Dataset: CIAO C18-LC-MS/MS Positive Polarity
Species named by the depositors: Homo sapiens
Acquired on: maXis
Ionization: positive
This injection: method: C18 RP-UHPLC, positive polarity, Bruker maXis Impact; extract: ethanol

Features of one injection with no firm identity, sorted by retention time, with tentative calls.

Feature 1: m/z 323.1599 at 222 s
303.0971[4]
182.0806[14] C9H12NO3+ loss of C7H11NO2
165.0732[10]
164.0705[100] C9H10NO2+ loss of C7H13NO3
136.0755[35] C8H10NO+ loss of C8H13NO4
124.0751[25] C7H10NO+ loss of C9H13NO4
Call: Tentative composition C16H23N2O5+.

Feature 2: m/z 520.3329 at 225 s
518.3080[10]
518.2458[7]
517.3026[23]
517.2166[10]
503.3022[13]
221.1390[10] C10H21O5+
177.1107[26]
133.0856[100] C6H13O3+
89.0591[99] C4H9O2+
87.0433[7] C4H7O2+
Call: [M+NH4]+ of C22H46O12; best candidate, uncertain: undecaethylene glycol, OCCOCCOCCOCCOCCOCCOCCOCCOCCOCCOCCO. A better scan would help confirm this.
Chance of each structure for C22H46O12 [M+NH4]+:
- undecaethylene glycol, OCCOCCOCCOCCOCCOCCOCCOCCOCCOCCOCCO, p=0.69
- other, p=0.31

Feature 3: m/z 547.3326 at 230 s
545.2691[10]
544.2247[9]
469.3038[19]
329.1494[10]
221.1387[9] C10H21O5+ from *CCOCCOCCOCCOCCO
215.1404[15]
177.1122[27] C8H17O4+ from *CCOCCOCCOCCO
133.0856[100] C6H13O3+ from *CCOCCOCCO
90.0624[9]
89.0595[81] C4H9O2+ from *CCOCCO
Call: Likely dodecaethylene glycol, OCCOCCOCCOCCOCCOCCOCCOCCOCCOCCOCCOCCO (C24H50O13, [M+H]+). Likely class: Organooxygen compounds.
Chance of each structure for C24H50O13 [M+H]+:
- dodecaethylene glycol, OCCOCCOCCOCCOCCOCCOCCOCCOCCOCCOCCOCCO, p=0.81
- OCCOCCOCCOCCOCCOCCCCOCCOCCOCCOCCOCCOO, p=0.06
- other, p=0.13

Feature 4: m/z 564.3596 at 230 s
547.3315[17] C24H51O13+ loss of NH3
485.2905[6]
315.1334[4]
271.1134[5]
251.1117[5] C10H19O7+
177.1127[37] C8H17O4+ from *CCOCCOCCOCCO
134.0898[6]
133.0850[100] C6H13O3+ from *CCOCCOCCO
90.0630[9]
89.0594[37] C4H9O2+ from *CCOCCO
Call: Likely dodecaethylene glycol, OCCOCCOCCOCCOCCOCCOCCOCCOCCOCCOCCOCCO (C24H50O13, [M+NH4]+). Likely class: Organooxygen compounds.
Chance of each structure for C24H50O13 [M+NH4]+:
- dodecaethylene glycol, OCCOCCOCCOCCOCCOCCOCCOCCOCCOCCOCCOCCO, p=0.78
- OCCOCCOCCOCCOCCOCCCCOCCOCCOCCOCCOCCOO, p=0.07
- COC(COCCOCCOCCOCCOCCOCCOCCOCCOCCOCCO)OC, p=0.04
- other, p=0.11

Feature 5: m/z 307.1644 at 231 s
182.0793[3]
165.0735[11]
164.0704[100] C9H10NO2+ loss of C7H13NO2
152.0709[11] C8H10NO2+ loss of C8H13NO2
139.0935[4]
138.0913[43] C8H12NO+ loss of C8H11NO3
137.0783[5]
136.0753[65] C8H10NO+ loss of C8H13NO3
124.0748[8] C7H10NO+ loss of C9H13NO3
122.0579[4]
Call: Tentative composition C16H23N2O4+. A better scan would help confirm this.

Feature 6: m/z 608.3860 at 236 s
591.3663[23]
434.0789[13]
403.2112[15]
332.1456[23] C15H24O8+•
182.0804[17] C9H12NO3+
177.1106[38]
164.0713[16] C9H10NO2+
133.0855[100] C6H13O3+ from *CCOCCOCCO
131.0710[12] C6H11O3+
89.0598[72] C4H9O2+ from *CCOCCO
Call: Likely HO-PEG13-OH, OCCOCCOCCOCCOCCOCCOCCOCCOCCOCCOCCOCCOCCO (C26H54O14, [M+NH4]+). Likely class: Organooxygen compounds.
Chance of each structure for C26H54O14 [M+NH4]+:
- HO-PEG13-OH, OCCOCCOCCOCCOCCOCCOCCOCCOCCOCCOCCOCCOCCO, p=0.85
- other, p=0.15

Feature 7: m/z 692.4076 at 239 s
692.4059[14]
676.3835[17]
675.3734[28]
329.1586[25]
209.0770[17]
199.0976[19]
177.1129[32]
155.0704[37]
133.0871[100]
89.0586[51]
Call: Ion formula C30H62NO16+; adduct and structure open. A better scan would help confirm this.

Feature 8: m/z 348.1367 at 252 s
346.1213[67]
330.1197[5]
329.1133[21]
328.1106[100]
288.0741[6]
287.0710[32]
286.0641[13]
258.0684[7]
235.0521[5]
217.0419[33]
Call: Tentative formulas, best first: C18H23NO4P+ (score 0.70, explains 77%); C19H23ClNO3+ (score 0.13, explains 71%). The first would be C18H22NO4P as [M+H]+.

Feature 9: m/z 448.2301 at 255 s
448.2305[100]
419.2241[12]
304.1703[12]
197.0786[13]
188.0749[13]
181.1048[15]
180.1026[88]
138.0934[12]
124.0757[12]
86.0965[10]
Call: Small ions: 124.0757 C7H10NO+, 86.0965 C5H12N+.

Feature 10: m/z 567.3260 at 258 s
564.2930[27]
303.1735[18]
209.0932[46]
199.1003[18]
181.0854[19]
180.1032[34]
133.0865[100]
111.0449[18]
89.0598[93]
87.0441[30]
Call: Small ions: 133.0865 C6H13O3+, 89.0598 C4H9O2+, 87.0441 C4H7O2+.

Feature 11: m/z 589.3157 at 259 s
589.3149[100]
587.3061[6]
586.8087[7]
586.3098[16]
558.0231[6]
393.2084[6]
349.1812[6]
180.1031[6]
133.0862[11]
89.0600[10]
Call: Small ions: 133.0862 C6H13O3+, 89.0600 C4H9O2+.

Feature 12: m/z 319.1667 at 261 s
258.1138[9]
229.1370[6]
194.0822[61]
176.0713[16] C10H10NO2+ loss of C7H13NO2
167.0882[8]
166.0871[64] C9H12NO2+ loss of C8H11NO2
149.0804[16]
148.0763[100] C9H10NO+ loss of C8H13NO3
135.0679[15] C8H9NO+•
134.0603[27] C8H8NO+ loss of C9H15NO3
Call: Ion C17H23N2O4+, likely [M+H]+ of C17H22N2O4; structure open. A better scan would help confirm this.

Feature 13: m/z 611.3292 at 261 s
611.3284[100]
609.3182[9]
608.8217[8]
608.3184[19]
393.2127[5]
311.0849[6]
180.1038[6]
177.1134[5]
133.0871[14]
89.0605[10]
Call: No confident match or formula.

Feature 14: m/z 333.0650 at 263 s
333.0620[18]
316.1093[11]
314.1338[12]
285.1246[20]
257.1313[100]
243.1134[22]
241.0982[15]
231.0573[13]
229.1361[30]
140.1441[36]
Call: Ion formula C12H14N4NaO4S+; adduct and structure open. Another ion of the same compound would help confirm this. Much of the strong signal is not assigned to this ion.

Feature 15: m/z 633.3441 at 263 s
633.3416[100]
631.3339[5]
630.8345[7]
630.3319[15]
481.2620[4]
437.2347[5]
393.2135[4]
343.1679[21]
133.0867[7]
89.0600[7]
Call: Small ions: 89.0600 C4H9O2+.

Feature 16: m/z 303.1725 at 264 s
285.1238[6]
257.1307[11]
229.1335[5] C14H17N2O+ loss of C3H6O2
181.1058[10]
180.1026[100] C10H14NO2+ loss of C7H9NO
148.0754[10] C9H10NO+ loss of C8H13NO2
138.0921[14] C8H12NO+ loss of C9H11NO2
124.0764[37] C7H10NO+ loss of C10H13NO2
121.0881[8]
120.0816[14] C8H10N+ loss of C9H13NO3
Call: Tentative composition C17H23N2O3+.

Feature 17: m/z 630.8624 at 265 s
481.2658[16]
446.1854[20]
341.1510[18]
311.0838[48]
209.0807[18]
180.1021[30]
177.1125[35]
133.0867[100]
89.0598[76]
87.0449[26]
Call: Small ions: 89.0598 C4H9O2+.

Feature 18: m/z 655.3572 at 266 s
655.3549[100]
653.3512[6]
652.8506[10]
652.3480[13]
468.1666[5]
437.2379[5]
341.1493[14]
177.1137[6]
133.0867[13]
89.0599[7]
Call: Small ions: 89.0599 C4H9O2+.

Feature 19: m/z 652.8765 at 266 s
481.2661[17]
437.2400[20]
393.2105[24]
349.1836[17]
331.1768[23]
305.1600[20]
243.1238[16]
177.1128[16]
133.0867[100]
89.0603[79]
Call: Small ions: 89.0603 C4H9O2+.

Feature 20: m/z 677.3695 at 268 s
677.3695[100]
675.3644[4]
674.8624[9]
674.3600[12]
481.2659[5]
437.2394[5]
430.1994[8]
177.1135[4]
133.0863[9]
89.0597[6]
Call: Small ions: 133.0863 C6H13O3+, 89.0597 C4H9O2+.

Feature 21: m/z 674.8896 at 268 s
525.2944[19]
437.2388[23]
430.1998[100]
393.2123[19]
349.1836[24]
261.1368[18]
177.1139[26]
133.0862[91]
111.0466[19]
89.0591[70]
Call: Small ions: 133.0862 C6H13O3+, 89.0591 C4H9O2+.

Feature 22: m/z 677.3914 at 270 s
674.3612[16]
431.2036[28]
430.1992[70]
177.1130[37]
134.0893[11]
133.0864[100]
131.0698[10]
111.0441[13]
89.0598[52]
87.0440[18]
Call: Small ions: 133.0864 C6H13O3+, 111.0441 C6H7O2+, 89.0598 C4H9O2+, 87.0440 C4H7O2+.

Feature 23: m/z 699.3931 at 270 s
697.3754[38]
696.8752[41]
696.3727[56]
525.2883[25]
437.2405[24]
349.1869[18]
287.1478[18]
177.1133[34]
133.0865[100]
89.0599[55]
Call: Small ions: 133.0865 C6H13O3+, 89.0599 C4H9O2+.

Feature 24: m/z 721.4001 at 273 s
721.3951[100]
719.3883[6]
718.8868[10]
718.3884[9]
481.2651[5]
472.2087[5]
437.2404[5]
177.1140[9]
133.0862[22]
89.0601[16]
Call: Small ions: 133.0862 C6H13O3+, 89.0601 C4H9O2+.

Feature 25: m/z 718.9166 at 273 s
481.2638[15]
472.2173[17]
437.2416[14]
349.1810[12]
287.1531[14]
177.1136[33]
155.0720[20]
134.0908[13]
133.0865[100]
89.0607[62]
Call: Small ions: 133.0865 C6H13O3+.

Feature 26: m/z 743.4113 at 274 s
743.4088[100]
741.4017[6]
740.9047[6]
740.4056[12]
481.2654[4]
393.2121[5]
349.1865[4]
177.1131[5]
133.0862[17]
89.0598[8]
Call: Small ions: 133.0862 C6H13O3+, 89.0598 C4H9O2+.

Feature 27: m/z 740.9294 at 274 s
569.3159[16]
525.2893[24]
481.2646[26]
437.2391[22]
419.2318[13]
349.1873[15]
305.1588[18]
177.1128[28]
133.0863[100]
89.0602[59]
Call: Small ions: 133.0863 C6H13O3+, 89.0602 C4H9O2+.

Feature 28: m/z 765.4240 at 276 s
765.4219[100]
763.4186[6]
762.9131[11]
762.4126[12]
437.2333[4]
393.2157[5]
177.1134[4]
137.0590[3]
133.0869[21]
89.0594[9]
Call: Small ions: 89.0594 C4H9O2+.

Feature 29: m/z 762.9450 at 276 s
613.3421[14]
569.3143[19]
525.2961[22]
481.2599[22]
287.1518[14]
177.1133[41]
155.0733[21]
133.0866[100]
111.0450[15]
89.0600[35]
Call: Small ions: 89.0600 C4H9O2+.

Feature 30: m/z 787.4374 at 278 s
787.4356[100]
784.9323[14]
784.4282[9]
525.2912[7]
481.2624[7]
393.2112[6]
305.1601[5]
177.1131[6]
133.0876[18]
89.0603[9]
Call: Small ions: 89.0603 C4H9O2+.
